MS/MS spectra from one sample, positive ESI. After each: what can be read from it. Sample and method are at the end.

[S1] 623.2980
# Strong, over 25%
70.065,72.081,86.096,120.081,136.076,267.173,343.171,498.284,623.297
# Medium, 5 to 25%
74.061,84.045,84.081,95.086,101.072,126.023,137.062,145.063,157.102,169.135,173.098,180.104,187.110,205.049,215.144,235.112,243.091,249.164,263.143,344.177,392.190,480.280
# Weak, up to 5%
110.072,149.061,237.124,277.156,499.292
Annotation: Small ions: 169.135 C9H17N2O+, 157.102 C12H13+, 120.081 C8H10N+, 101.072 C4H9N2O+, 95.086 C7H11+, 86.096 C5H12N+, 84.081 C5H10N+, 84.045 C4H6NO+, 74.061 C3H8NO+, 72.081 C4H10N+, 70.065 C4H8N+. Formula: undetermined. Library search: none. Eluted at 2.8 min.

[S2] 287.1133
# Strong, over 25%
175.087 [C10H11N2O+ (C4H4N2O2 lost)],230.092 [C12H12N3O2+ (C2H3NO lost)],273.098 [C13H13N4O3+ (CH2 lost)]
# Medium, 5 to 25%
95.086 [C7H11+ (C7H4N4O3 lost)],121.065 [C8H9O+ (C6H6N4O2 lost)],130.065 [C9H8N+ (C5H7N3O3 lost)],157.076 [C10H9N2+ (C4H6N2O3 lost)],176.090,184.087 [C11H10N3+ (C3H5NO3 lost)],186.103 [C11H12N3+ (C3H3NO3 lost)],202.097 [C11H12N3O+ (C3H3NO2 lost)],217.122,231.096,243.087 [C12H11N4O2+ (C2H4O lost)],255.087 [C13H11N4O2+ (CH4O lost)],257.103 [C13H13N4O2+ (CH2O lost)]
# Weak, up to 5%
81.070 [C6H9+],86.097,93.070,105.070,107.086 [C8H11+ (C6H4N4O3 lost)],119.086,133.102,145.101,147.117 [C11H15+ (C3N4O3 lost)],157.100,175.112,193.123,235.132,241.195,243.138,253.142,269.190,271.205,274.101,287.113 [C14H15N4O3+ (precursor)]
Annotation: Best ion formula, uncertain: C14H15N4O3+. Eluted at 2.8 min.

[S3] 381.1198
# Strong, over 25%
274.069,275.077 [C12H11N4O4+ (C7H6O lost)]
# Medium, 5 to 25%
86.096,107.049 [C7H7O+],120.081 [C8H10N+],121.066,123.044 [C7H7O2+],149.060 [C9H9O2+],273.061 [C12H9N4O4+ (C7H8O lost)],276.080
# Weak, up to 5%
70.065,72.082,81.071,105.071,107.087,119.086,124.049,126.024,137.061,150.065,180.105,193.125,204.080 [C15H10N+ (C4H7N3O5 lost)],230.059,265.162,271.174,274.042,275.035,275.048,283.168,299.168,299.205,301.181,317.180,329.180,345.174
Annotation: Best ion formula, uncertain: C19H17N4O5+. Eluted at 2.9 min.

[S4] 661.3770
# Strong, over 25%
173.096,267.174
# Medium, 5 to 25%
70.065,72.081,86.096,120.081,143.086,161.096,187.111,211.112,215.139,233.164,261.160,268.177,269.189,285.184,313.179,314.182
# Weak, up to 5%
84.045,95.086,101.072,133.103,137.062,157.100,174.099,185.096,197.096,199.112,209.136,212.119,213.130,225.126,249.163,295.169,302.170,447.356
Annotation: Small ions: 143.086 C11H11+, 120.081 C8H10N+, 86.096 C5H12N+, 72.081 C4H10N+, 70.065 C4H8N+. Formula: undetermined. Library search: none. Eluted at 2.8 min.

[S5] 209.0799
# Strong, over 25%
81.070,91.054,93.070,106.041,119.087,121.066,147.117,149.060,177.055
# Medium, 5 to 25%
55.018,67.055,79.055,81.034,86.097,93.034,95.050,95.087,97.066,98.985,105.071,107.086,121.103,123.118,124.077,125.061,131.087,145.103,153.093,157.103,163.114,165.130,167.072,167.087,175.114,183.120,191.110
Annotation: Precursor loses CH4O to 177.055, C2H4O2 to 149.060. Small ions: 107.086 C8H11+, 105.071 C8H9+, 97.066 C6H9O+, 95.087 C7H11+, 95.050 C6H7O+, 93.070 C7H9+, 93.034 C6H5O+, 91.054 C7H7+, 81.070 C6H9+, 81.034 C5H5O+, 79.055 C6H7+, 67.055 C5H7+, 55.018 C3H3O+. Formula: undetermined. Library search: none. Eluted at 2.9 min.

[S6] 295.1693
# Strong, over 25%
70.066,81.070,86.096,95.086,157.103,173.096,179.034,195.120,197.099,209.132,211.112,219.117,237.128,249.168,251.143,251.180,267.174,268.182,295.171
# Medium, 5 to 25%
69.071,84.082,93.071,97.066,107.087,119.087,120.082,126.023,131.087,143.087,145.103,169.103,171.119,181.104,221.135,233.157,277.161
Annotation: Precursor loses CO to 267.174, CO2 to 251.180. Small ions: 107.087 C8H11+, 97.066 C6H9O+, 95.086 C7H11+, 93.071 C7H9+, 86.096 C5H12N+, 84.082 C5H10N+, 81.070 C6H9+, 70.066 C4H8N+, 69.071 C5H9+. Formula: undetermined. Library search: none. Eluted at 2.8 min.

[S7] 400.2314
# Strong, over 25%
70.065,72.081,86.096,107.049 [C7H7O+],120.081,183.030 [C8H7O5+],255.178,283.174 [C12H27O7+ (C8H7N lost)],285.074,301.179 [C19H25O3+ (CH9NO4 lost)],331.190,347.191
# Medium, 5 to 25%
71.086 [C5H11+],105.071 [C8H9+],107.087,110.073,116.072,126.024,126.093,131.087,133.103,147.082,159.119,165.021,173.134 [C13H17+],197.135,199.151,217.163,229.161,237.168,247.136,271.173,275.168,285.188,319.196,329.179
Annotation: Ion formula C20H34NO7+; adduct and structure open. This scan alone may not settle the call. Eluted at 2.8 min.

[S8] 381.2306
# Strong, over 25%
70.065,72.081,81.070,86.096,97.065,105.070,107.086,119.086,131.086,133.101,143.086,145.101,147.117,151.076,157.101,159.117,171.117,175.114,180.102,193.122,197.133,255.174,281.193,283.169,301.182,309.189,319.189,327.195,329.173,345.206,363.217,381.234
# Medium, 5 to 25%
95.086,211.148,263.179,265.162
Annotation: Small ions: 171.117 C13H15+, 159.117 C12H15+, 157.101 C12H13+, 147.117 C11H15+, 145.101 C11H13+, 143.086 C11H11+, 133.101 C10H13+, 131.086 C10H11+, 119.086 C9H11+, 107.086 C8H11+, 105.070 C8H9+, 95.086 C7H11+, 86.096 C5H12N+, 81.070 C6H9+, 72.081 C4H10N+, 70.065 C4H8N+. Formula: undetermined. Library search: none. Eluted at 2.8 min.

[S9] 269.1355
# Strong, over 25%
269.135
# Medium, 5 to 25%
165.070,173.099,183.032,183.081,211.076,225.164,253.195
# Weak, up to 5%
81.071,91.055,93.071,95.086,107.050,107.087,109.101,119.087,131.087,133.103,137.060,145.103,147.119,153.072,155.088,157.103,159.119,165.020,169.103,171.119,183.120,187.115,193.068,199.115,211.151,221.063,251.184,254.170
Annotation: Ion formula C12H22NaO5+; adduct and structure open. This scan alone may not settle the call. Eluted at 2.9 min.

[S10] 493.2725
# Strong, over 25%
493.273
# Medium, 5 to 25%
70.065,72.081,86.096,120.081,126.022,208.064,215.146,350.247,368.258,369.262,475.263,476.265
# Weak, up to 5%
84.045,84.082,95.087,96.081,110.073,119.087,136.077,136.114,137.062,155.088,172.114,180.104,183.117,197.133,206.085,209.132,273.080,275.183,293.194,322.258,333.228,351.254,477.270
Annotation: Precursor loses H2O to 475.263. Small ions: 120.081 C8H10N+, 96.081 C6H10N+, 95.087 C7H11+, 86.096 C5H12N+, 84.082 C5H10N+, 84.045 C4H6NO+, 72.081 C4H10N+, 70.065 C4H8N+. Formula: undetermined. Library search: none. Eluted at 2.8 min.

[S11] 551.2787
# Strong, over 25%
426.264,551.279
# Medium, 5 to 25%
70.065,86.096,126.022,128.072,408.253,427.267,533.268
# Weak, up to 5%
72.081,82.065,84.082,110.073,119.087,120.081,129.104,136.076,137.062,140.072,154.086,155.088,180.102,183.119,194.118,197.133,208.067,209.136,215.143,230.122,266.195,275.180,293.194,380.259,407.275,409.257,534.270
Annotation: Precursor loses H2O to 533.268. Tentative formulas, best first: C28H43N2O7S+, score 0.61. Top candidate: [M+H]+ of C28H42N2O7S. Assuming C28H43N2O7S+: assigned ions: 533.268 C28H41N2O6S+, 426.264 C26H36NO4+, 408.253 C26H34NO3+, 230.122 C11H20NO2S+, 215.143 C15H19O+, 209.136 C13H21S+, 197.133 C15H17+, 194.118 C11H16NO2+, 183.119 C11H19S+, 180.102 C10H14NO2+, 155.088 C9H15S+, 154.086 C8H12NO2+, 136.076 C8H10NO+, 126.022 C2H8NO3S+, 120.081 C8H10N+, 119.087 C9H11+, 86.096 C5H12N+, 84.082 C5H10N+, 82.065 C5H8N+, 72.081 C4H10N+, 70.065 C4H8N+. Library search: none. Eluted at 2.8 min.

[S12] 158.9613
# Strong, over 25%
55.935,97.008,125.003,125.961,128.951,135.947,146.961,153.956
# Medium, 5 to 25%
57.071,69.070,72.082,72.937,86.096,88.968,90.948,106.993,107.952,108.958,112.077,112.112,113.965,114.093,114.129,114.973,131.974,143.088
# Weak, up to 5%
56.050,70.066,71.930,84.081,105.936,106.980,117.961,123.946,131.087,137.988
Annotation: Reads as inorganic or metal-containing ion. Eluted at 2.8 min.

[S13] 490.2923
# Strong, over 25%
72.081 [C4H10N+],137.062,250.143 [C14H20NO3+],267.170 [C14H23N2O3+],445.233 [C24H33N2O6+ (C2H7N lost)]
# Medium, 5 to 25%
70.065 [C4H8N+],86.096 [C5H12N+],138.091 [C8H12NO+],179.070 [C10H11O3+],180.102 [C10H14NO2+],251.147,268.173,272.128 [C16H18NO3+],446.236
# Weak, up to 5%
58.066,73.085,84.082,107.050,110.073,116.072,120.082,121.102,124.077,136.077,138.064,180.077,229.156,249.160 [C14H21N2O2+],250.107,267.130,303.171 [C17H23N2O3+ (C9H17NO3 lost)],445.177,446.178,447.248
Annotation: Best ion formula, uncertain: C26H40N3O6+. Eluted at 2.9 min.

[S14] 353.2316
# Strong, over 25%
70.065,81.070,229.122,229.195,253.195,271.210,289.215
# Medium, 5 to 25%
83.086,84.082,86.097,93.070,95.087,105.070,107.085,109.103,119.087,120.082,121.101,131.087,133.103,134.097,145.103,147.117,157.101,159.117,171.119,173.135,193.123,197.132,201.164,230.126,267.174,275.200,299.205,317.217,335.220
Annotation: Precursor loses H2O to 335.220, CH2O2 + H2O to 289.215. Small ions: 159.117 C12H15+, 157.101 C12H13+, 147.117 C11H15+, 134.097 C9H12N+, 121.101 C9H13+, 107.085 C8H11+, 105.070 C8H9+, 95.087 C7H11+, 93.070 C7H9+, 86.097 C5H12N+, 84.082 C5H10N+, 83.086 C6H11+, 81.070 C6H9+, 70.065 C4H8N+. Formula: undetermined. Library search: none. Eluted at 2.8 min.

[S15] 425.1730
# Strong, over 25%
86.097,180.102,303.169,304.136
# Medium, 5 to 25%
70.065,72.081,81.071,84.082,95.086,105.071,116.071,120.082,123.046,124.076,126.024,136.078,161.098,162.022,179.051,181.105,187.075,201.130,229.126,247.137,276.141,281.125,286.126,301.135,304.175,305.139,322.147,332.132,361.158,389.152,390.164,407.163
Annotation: Precursor loses H2O to 407.163, 2 H2O to 389.152, CH2O2 + H2O to 361.158. Small ions: 116.071 C5H10NO2+, 105.071 C8H9+, 95.086 C7H11+, 86.097 C5H12N+, 84.082 C5H10N+, 81.071 C6H9+, 72.081 C4H10N+, 70.065 C4H8N+. Tentative formulas, best first: C20H29N2O6S+, score 0.40. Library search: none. Eluted at 2.8 min.

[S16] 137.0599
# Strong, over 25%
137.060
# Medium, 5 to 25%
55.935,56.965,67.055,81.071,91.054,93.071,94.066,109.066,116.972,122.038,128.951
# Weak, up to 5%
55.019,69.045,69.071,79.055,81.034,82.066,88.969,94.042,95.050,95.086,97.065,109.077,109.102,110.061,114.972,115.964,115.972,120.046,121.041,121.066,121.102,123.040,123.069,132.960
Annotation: Best ion formula, uncertain: C8H9O2+. Eluted at 2.8 min.

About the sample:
Species: Mus musculus
Mass spectrometer: Q-Exactive
Preparation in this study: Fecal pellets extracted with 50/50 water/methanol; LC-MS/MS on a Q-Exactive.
Treatment: intermittent hypoxia (IHH)
Dose: 8 weeks
Extract: 50/50 water/methanol
Setting: In chamber
Time: collection 8
Genotype: LDLR knockout
Latitude and longitude as deposited: 32.84 N, 117.26 W
Cage: 1
Medium: high-fat diet
Material: feces
Study: Mouse Fecal Metabolites
